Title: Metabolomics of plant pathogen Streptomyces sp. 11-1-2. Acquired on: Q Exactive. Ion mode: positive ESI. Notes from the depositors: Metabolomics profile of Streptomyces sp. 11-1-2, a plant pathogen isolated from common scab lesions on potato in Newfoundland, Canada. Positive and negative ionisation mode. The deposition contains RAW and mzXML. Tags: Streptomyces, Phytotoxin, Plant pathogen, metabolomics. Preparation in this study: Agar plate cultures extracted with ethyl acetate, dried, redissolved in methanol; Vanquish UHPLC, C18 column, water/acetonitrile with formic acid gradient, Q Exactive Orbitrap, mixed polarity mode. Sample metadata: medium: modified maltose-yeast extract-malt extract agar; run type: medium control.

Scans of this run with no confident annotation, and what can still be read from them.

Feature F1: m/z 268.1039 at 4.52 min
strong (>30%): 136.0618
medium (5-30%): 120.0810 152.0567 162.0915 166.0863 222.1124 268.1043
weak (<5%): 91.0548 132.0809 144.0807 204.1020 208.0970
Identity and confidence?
Tentatively Adenosine, Nc1ncnc2c1ncn2C1OC(CO)C(O)C1O (C10H13N5O4, [M+H]+). Likely class: Purine nucleosides.
Ranked candidates for C10H13N5O4 [M+H]+: Adenosine, Nc1ncnc2c1ncn2C1OC(CO)C(O)C1O, p=0.65; other, p=0.35
Peak assignments: 268.1043 C10H14N5O4+ (precursor); 152.0567 C5H6N5O+; 136.0618 C5H6N5+; 120.0810 C8H10N+

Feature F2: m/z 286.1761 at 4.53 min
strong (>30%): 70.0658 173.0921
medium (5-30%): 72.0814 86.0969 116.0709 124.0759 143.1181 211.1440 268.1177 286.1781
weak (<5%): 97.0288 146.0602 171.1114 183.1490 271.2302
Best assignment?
Tentatively Ile-Pro-Gly, CCC(C)C(N)C(=O)N1CCCC1C(=O)NCC(=O)O or a related isomer (C13H23N3O4, [M+H]+). Likely class: Carboxylic acids and derivatives.
Ranked candidates for C13H23N3O4 [M+H]+: Leu-Pro-Gly, CC(C)CC(N)C(=O)N1CCCC1C(=O)NCC(=O)O, p=0.30; Ile-Pro-Gly, CCC(C)C(N)C(=O)N1CCCC1C(=O)NCC(=O)O, p=0.10; other, p=0.60
Peak assignments: 286.1781 C13H24N3O4+ (precursor); 211.1440 C11H19N2O2+ (C2H5NO2 lost); 173.0921 C7H13N2O3+; 143.1181 C7H15N2O+; 124.0759 C7H10NO+; 116.0709 C5H10NO2+; 86.0969 C5H12N+; 72.0814 C4H10N+; 70.0658 C4H8N+

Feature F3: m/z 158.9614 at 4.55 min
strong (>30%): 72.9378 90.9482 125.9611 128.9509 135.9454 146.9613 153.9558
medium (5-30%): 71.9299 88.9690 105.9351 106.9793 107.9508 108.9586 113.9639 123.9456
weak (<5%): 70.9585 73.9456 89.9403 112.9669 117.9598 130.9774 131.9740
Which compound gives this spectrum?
Reads as inorganic or metal-containing ion.

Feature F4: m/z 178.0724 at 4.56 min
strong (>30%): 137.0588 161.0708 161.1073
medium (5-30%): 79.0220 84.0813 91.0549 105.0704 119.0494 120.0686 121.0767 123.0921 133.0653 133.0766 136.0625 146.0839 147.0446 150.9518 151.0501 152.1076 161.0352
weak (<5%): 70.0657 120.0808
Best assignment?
Best ion formula, uncertain: C7H8N5O+. This scan alone may not settle the call. Some main peaks are unassigned, so the spectrum may be mixed.

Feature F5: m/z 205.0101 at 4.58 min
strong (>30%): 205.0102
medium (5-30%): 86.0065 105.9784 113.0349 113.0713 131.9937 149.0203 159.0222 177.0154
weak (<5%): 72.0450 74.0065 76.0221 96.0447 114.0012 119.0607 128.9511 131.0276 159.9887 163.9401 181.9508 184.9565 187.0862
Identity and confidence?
Tentatively 3,4-dithia-7,9-diazabicyclo[4.2.2]decane-8,10-dione, O=C1NC2CSSCC1NC2=O or a related isomer (C6H8N2O2S2, [M+H]+).
Ranked candidates for C6H8N2O2S2 [M+H]+: 3,4-dithia-7,9-diazabicyclo[4.2.2]decane-8,10-dione, O=C1NC2CSSCC1NC2=O, p=0.51; other, p=0.49
Peak assignments: 205.0102 C6H9N2O2S2+ (precursor); 177.0154 C5H9N2OS2+ (CO lost); 159.9887 C5H6NOS2+ (CH3NO lost); 159.0222 C5H7N2O2S+ (CH2S lost); 149.0203 C4H9N2S2+ (C2O2 lost); 131.9937 C4H6NS2+ (C2H3NO2 lost); 131.0276 C4H7N2OS+ (C2H2OS lost); 114.0012 C4H4NOS+ (C2H5NOS lost); 113.0713 C5H9N2O+ (COS2 lost); 113.0349 C4H5N2O2+ (C2H4S2 lost); 105.9784 C2H4NS2+ (C4H5NO2 lost); 96.0447 C5H6NO+; 86.0065 C3H4NS+; 76.0221 C2H6NS+; 74.0065 C2H4NS+; 72.0450 C3H6NO+

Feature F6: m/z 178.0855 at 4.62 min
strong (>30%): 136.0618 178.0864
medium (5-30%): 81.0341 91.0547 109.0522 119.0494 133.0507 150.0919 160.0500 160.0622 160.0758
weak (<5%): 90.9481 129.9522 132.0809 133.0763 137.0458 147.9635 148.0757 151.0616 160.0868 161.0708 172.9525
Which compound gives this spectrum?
Best ion formula, uncertain: C10H12NO2+.

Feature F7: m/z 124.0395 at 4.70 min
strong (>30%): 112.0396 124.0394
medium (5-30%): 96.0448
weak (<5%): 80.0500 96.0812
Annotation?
Ion C6H6NO2+, likely [M+H]+ of C6H5NO2; structure open.
Peak assignments: 124.0394 C6H6NO2+ (precursor); 96.0448 C5H6NO+ (CO lost)

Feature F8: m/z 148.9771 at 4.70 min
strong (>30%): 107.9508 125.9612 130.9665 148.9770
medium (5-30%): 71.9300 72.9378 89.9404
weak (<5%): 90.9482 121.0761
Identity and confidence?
Reads as inorganic or metal-containing ion.
